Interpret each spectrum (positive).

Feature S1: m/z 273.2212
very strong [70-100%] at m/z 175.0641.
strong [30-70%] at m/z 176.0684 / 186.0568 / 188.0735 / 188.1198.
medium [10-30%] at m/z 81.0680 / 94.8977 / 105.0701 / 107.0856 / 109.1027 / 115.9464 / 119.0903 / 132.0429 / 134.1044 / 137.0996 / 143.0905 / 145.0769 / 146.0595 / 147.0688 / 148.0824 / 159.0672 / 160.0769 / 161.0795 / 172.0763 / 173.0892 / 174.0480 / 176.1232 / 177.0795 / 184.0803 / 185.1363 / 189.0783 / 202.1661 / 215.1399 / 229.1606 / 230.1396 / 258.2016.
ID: Best ion formula, uncertain: C19H29O+. Some main peaks are unassigned, so the spectrum may be mixed. Elutes at 513 s.

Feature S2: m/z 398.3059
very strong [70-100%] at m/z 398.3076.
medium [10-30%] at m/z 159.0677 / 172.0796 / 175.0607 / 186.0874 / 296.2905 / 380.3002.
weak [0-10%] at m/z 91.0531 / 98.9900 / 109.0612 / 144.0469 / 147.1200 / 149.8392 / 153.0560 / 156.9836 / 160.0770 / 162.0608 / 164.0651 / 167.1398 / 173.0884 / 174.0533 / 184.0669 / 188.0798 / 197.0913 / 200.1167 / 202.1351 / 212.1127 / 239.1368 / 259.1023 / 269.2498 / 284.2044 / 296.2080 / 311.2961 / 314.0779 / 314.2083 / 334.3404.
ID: Best ion formula, uncertain: C26H40NO2+. Elutes at 527 s.

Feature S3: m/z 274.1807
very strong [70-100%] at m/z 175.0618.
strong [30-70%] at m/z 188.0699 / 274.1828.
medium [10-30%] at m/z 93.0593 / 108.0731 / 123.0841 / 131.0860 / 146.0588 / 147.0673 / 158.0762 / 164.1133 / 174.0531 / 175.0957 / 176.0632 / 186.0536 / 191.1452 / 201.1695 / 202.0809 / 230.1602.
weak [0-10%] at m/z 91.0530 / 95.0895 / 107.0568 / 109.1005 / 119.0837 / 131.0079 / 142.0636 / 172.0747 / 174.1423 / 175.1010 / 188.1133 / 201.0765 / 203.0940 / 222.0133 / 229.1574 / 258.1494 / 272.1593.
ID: Formula candidates: C17H24NO2+ (score 0.65, explains 39%). If right, neutral C17H23NO2, [M+H]+. Assuming C17H24NO2+: main product ions: 258.1494 C16H20NO2+, 229.1574 C16H21O+, 188.0699 C11H10NO2+, 172.0747 C11H10NO+, 146.0588 C9H8NO+, 131.0860 C10H11+, 109.1005 C8H13+, 91.0530 C7H7+. Elutes at 536 s.

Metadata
Sample origin: Pseudomonas aeruginosa
MS platform: maXis
Sample: treatment: no bicarbonate (control); strain: PAO1
Data set: Bicarbonate and Pseudomonas 3D
Keywords: 3D Microbial culture
MassIVE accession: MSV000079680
